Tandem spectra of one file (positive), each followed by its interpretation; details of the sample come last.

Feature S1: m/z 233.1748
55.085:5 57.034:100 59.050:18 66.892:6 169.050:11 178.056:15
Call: Ion formula probably C12H25O4+. RT = 1920 s.
Peak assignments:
- 57.034 = C3H5O+
- 59.050 = C3H7O+

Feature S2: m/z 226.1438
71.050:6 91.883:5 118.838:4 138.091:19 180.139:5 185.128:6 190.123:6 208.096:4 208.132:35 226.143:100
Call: Ion formula probably C12H20NO3+. This spectrum alone may not be enough to confirm it. RT = 2110 s.
Peak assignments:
- 138.091 = C8H12NO+
- 180.139 = C11H18NO+
- 190.123 = C12H16NO+
- 208.132 = C12H18NO2+
- 226.143 = C12H20NO3+ precursor

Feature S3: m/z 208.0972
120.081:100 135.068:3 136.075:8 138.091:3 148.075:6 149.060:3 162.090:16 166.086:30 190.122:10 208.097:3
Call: [M+H]+ of C11H13NO3; probably N-acetylphenylalanine, CC(=O)NC(Cc1ccccc1)C(=O)O or a near isomer. Likely class: Carboxylic acids and derivatives. RT = 2079 s.
Structure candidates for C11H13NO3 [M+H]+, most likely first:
- N-acetylphenylalanine, CC(=O)NC(Cc1ccccc1)C(=O)O: 45%
- other: 55%
Peak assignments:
- 120.081 = C8H10N+
- 136.075 = C8H10NO+
- 148.075 = C9H10NO+
- 162.090 = C10H12NO+
- 166.086 = C9H12NO2+
- 208.097 = C11H14NO3+ precursor

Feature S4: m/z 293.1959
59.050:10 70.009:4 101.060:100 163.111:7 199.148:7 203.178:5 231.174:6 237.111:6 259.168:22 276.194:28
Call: Ion formula probably C14H29O6+. RT = 2003 s.
Peak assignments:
- 59.050 = C3H7O+
- 101.060 = C5H9O2+
- 163.111 = C11H15O+

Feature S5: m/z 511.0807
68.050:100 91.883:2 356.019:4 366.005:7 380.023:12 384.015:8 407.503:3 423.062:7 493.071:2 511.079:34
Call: Fragments with one fitting formula: 68.050 C4H6N+. Tentative formulas, best first: C18H18F3N2O12+ 0.20. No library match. RT = 2071 s

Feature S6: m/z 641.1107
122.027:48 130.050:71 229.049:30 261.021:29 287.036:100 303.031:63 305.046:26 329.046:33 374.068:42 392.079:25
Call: Fragments with one fitting formula: 130.050 C5H8NO3+. Formula: undetermined. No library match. RT = 2124 s

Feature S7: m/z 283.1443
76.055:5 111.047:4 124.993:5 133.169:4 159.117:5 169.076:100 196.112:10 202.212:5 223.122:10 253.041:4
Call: Likely formula C17H18N2O2 ([M+H]+, ion C17H19N2O2+). RT = 2158 s.
Peak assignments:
- 159.117 = C12H15+
- 169.076 = C11H9N2+
- 196.112 = C14H14N+
- 223.122 = C15H15N2+

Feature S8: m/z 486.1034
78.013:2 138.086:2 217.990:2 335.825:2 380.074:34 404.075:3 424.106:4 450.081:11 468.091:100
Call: Mass differences fit H2O to 468.091, 2 H2O to 450.081. Formula: undetermined. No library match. RT = 2173 s

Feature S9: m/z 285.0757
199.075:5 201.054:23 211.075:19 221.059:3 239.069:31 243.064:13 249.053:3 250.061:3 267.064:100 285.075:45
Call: Tentatively Cc1cc(O)c2c(O)cccc2c1-c1cc(=O)cc(O)o1 (C16H12O5, [M+H]+). RT = 2187 s.
Structure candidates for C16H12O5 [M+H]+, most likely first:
- Cc1cc(O)c2c(O)cccc2c1-c1cc(=O)cc(O)o1: 67%
- 1-(6-acetyl-2,7-dihydroxydibenzofuran-3-yl)ethanone, CC(=O)c1cc2oc3c(C(C)=O)c(O)ccc3c2cc1O: 4%
- other: 29%
Peak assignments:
- 199.075 = C13H11O2+
- 201.054 = C12H9O3+
- 211.075 = C14H11O2+
- 239.069 = C15H11O3+
- 243.064 = C14H11O4+
- 267.064 = C16H11O4+
- 285.075 = C16H13O5+ precursor

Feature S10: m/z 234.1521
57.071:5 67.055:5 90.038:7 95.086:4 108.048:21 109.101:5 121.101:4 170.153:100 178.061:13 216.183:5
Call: Likely formula C11H23NO2S ([M+H]+, ion C11H24NO2S+). RT = 2029 s.
Peak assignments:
- 57.071 = C4H9+
- 67.055 = C5H7+
- 90.038 = C3H8NS+
- 95.086 = C7H11+
- 108.048 = C3H10NOS+
- 109.101 = C8H13+
- 121.101 = C9H13+
- 170.153 = C10H20NO+

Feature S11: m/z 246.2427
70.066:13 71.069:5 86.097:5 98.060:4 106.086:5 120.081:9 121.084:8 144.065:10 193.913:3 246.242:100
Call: Ion formula C14H32NO2+; adduct and structure open. RT = 2128 s

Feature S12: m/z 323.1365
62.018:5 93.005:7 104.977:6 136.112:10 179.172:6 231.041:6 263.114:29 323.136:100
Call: Ion formula probably C17H20N2NaO3+. RT = 2141 s.
Peak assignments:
- 93.005 = C2H2N2NaO+
- 136.112 = C9H14N+
- 263.114 = C15H16N2NaO+
- 323.136 = C17H20N2NaO3+ precursor

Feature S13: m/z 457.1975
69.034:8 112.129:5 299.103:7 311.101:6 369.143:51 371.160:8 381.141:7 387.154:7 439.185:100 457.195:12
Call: Mass differences fit H2O to 439.185. Tentative formulas, best first: C24H29N2O7+ 0.68. Top candidate: [M+H]+ of C24H28N2O7. Assuming C24H29N2O7+: assigned ions: 439.185 C24H27N2O6+, 387.154 C20H23N2O6+, 381.141 C21H21N2O5+, 371.160 C20H23N2O5+, 369.143 C20H21N2O5+, 311.101 C17H15N2O4+, 299.103 C16H15N2O4+, 69.034 C4H5O+. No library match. RT = 2122 s

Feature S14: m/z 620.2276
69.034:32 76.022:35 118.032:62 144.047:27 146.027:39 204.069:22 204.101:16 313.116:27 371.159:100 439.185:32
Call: Fragments with one fitting formula: 69.034 C4H5O+. Formula: undetermined. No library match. RT = 2171 s

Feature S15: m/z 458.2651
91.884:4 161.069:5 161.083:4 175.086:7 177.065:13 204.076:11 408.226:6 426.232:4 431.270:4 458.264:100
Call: Ion formula probably C25H36N3O5+. A better scan would help confirm this. RT = 1905 s.
Peak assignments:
- 161.069 = C9H9N2O+
- 161.083 = C10H11NO+•
- 175.086 = C10H11N2O+
- 177.065 = C9H9N2O2+
- 204.076 = C10H10N3O2+
- 408.226 = C24H30N3O3+
- 458.264 = C25H36N3O5+ precursor

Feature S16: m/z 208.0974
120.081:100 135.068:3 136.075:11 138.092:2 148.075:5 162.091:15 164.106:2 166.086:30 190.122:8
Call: [M+H]+ of C11H13NO3; probably N-acetylphenylalanine, CC(=O)NC(Cc1ccccc1)C(=O)O or a near isomer. RT = 1937 s.
Structure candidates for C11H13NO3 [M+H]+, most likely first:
- N-acetylphenylalanine, CC(=O)NC(Cc1ccccc1)C(=O)O: 46%
- other: 54%
Peak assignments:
- 120.081 = C8H10N+
- 136.075 = C8H10NO+
- 148.075 = C9H10NO+
- 162.091 = C10H12NO+
- 166.086 = C9H12NO2+

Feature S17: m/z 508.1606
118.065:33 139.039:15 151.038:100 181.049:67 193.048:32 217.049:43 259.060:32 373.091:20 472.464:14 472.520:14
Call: Ion formula probably C27H26NO9+. RT = 2087 s.
Peak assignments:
- 118.065 = C8H8N+
- 139.039 = C7H7O3+
- 151.038 = C8H7O3+
- 181.049 = C9H9O4+
- 193.048 = C10H9O4+
- 217.049 = C12H9O4+
- 259.060 = C14H11O5+
- 373.091 = C19H17O8+

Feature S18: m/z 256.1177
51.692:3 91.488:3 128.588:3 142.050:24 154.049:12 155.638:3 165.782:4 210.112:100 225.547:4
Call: Likely formula C12H17NO5 ([M+H]+, ion C12H18NO5+). Likely class: Carboxylic acids and derivatives. RT = 2104 s.
Peak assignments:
- 142.050 = C6H8NO3+
- 154.049 = C7H8NO3+
- 210.112 = C11H16NO3+

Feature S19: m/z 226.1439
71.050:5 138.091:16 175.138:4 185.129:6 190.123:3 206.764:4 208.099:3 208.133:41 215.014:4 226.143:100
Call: Likely formula C12H19NO3 ([M+H]+, ion C12H20NO3+). A better scan would help confirm this. RT = 1939 s.
Peak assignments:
- 138.091 = C8H12NO+
- 190.123 = C12H16NO+
- 208.133 = C12H18NO2+
- 226.143 = C12H20NO3+ precursor

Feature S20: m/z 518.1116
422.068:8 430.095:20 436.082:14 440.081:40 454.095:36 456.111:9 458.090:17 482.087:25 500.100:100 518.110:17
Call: Ion formula probably C24H24NO10S+. RT = 2083 s.
Peak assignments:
- 422.068 = C22H16NO6S+
- 430.095 = C21H20NO7S+
- 436.082 = C23H18NO6S+
- 440.081 = C22H18NO7S+
- 454.095 = C23H20NO7S+
- 456.111 = C23H22NO7S+
- 458.090 = C22H20NO8S+
- 482.087 = C24H20NO8S+
- 500.100 = C24H22NO9S+
- 518.110 = C24H24NO10S+ precursor

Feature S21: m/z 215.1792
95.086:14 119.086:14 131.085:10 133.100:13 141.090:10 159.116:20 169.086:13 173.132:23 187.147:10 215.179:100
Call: Mass differences fit C2H4 to 187.147, C3H6 to 173.132, C4H8 to 159.116. Fragments with one fitting formula: 173.132 C13H17+, 159.116 C12H15+, 133.100 C10H13+, 131.085 C10H11+, 119.086 C9H11+, 95.086 C7H11+. Formula: undetermined. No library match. RT = 2048 s

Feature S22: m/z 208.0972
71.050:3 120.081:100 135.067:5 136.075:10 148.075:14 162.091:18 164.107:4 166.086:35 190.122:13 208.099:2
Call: [M+H]+ of C11H13NO3; probably N-acetylphenylalanine, CC(=O)NC(Cc1ccccc1)C(=O)O or a near isomer. RT = 2007 s.
Structure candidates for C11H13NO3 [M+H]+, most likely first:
- N-acetylphenylalanine, CC(=O)NC(Cc1ccccc1)C(=O)O: 45%
- other: 55%
Peak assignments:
- 120.081 = C8H10N+
- 136.075 = C8H10NO+
- 148.075 = C9H10NO+
- 162.091 = C10H12NO+
- 164.107 = C10H14NO+
- 166.086 = C9H12NO2+

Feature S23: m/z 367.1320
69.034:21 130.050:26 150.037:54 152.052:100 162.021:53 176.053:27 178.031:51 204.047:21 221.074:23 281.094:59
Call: Likely formula C17H22N2O5S ([M+H]+, ion C17H23N2O5S+). RT = 1921 s.
Peak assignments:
- 69.034 = C4H5O+
- 130.050 = C5H8NO3+
- 150.037 = C8H8NS+
- 152.052 = C8H10NS+
- 162.021 = C5H8NO3S+
- 176.053 = C10H10NS+
- 178.031 = C9H8NOS+
- 204.047 = C11H10NOS+
- 221.074 = C11H13N2OS+
- 281.094 = C13H17N2O3S+

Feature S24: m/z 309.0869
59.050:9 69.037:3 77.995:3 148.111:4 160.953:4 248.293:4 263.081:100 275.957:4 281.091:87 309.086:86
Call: Tentatively Flazin, O=C(O)c1cc2c([nH]c3ccccc32)c(-c2ccc(CO)o2)n1 (C17H12N2O4, [M+H]+). RT = 1993 s.
Structure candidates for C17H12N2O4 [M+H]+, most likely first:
- Flazin, O=C(O)c1cc2c([nH]c3ccccc32)c(-c2ccc(CO)o2)n1: 64%
- O=C(O)c1ccc2c(=O)n3c(c(O)c2n1)-c1ccccc1CC3: 3%
- other: 33%
Peak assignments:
- 263.081 = C16H11N2O2+
- 281.091 = C16H13N2O3+
- 309.086 = C17H13N2O4+ precursor

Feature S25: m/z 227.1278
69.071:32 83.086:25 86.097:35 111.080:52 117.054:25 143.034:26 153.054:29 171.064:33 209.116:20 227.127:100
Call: Mass differences fit H2O to 209.116, C4H8 to 171.064. Fragments with one fitting formula: 117.054 C5H9O3+, 86.097 C5H12N+, 83.086 C6H11+, 69.071 C5H9+. Commonly read as 86.097 (leucine or isoleucine immonium), though other structures fit. Formula: undetermined. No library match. RT = 1919 s

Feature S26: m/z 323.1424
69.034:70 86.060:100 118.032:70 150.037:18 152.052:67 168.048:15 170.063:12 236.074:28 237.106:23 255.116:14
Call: Ion formula probably C16H23N2O3S+. RT = 1945 s.
Peak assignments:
- 69.034 = C4H5O+
- 86.060 = C4H8NO+
- 118.032 = C4H8NOS+
- 150.037 = C8H8NS+
- 152.052 = C8H10NS+
- 168.048 = C8H10NOS+
- 170.063 = C8H12NOS+
- 236.074 = C12H14NO2S+
- 237.106 = C12H17N2OS+
- 255.116 = C12H19N2O2S+

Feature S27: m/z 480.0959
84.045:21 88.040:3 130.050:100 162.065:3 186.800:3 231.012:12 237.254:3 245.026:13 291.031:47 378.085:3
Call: Ion formula probably C21H22NO10S+. RT = 2104 s.
Peak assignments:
- 84.045 = C4H6NO+
- 130.050 = C5H8NO3+
- 245.026 = C13H9O3S+
- 291.031 = C14H11O5S+

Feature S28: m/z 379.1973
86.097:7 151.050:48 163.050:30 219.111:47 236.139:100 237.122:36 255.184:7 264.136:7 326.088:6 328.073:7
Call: Fragments with one fitting formula: 86.097 C5H12N+. Tentative formulas, best first: C18H27N4O5+ 0.11. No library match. RT = 1937 s

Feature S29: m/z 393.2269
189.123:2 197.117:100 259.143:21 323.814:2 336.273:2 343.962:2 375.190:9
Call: Ion formula probably C22H33O6+. RT = 2088 s.
Peak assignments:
- 197.117 = C11H17O3+

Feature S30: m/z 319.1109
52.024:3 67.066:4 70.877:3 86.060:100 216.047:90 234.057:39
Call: Ion formula probably C16H19N2O3S+. RT = 2020 s.
Peak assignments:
- 86.060 = C4H8NO+
- 216.047 = C12H10NOS+
- 234.057 = C12H12NO2S+

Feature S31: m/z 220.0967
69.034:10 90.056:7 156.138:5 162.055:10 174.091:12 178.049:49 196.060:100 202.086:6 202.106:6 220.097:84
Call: Ion formula probably C12H14NO3+. RT = 2056 s

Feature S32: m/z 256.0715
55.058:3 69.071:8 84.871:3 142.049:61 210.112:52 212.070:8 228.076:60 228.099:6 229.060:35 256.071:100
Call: Ion formula probably C13H10N3O3+. RT = 2080 s

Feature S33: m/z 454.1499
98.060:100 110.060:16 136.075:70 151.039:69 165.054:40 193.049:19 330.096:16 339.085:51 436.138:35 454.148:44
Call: Mass differences fit H2O to 436.138. Tentative formulas, best first: C24H24NO8+ 0.84. Assuming C24H24NO8+: assigned ions: 436.138 C24H22NO7+, 339.085 C19H15O6+, 330.096 C17H16NO6+, 193.049 C10H9O4+, 165.054 C9H9O3+, 151.039 C8H7O3+, 136.075 C8H10NO+, 110.060 C6H8NO+, 98.060 C5H8NO+. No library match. RT = 1962 s

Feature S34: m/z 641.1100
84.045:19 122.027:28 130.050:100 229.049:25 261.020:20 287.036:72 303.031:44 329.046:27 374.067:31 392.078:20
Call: Fragments with one fitting formula: 130.050 C5H8NO3+, 84.045 C4H6NO+. Commonly read as 84.045 (glutamate or glutamine fragment), though other structures fit. Formula: undetermined. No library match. RT = 2099 s

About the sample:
Species: Streptomyces coelicolor
Instrument: Diones UltiMate 3000
Preparation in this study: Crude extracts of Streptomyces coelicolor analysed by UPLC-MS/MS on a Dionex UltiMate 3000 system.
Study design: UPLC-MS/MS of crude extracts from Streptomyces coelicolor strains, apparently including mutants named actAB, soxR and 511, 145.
Data set: Streptomyces data August 2019
Keywords: Streptomyces
Accession: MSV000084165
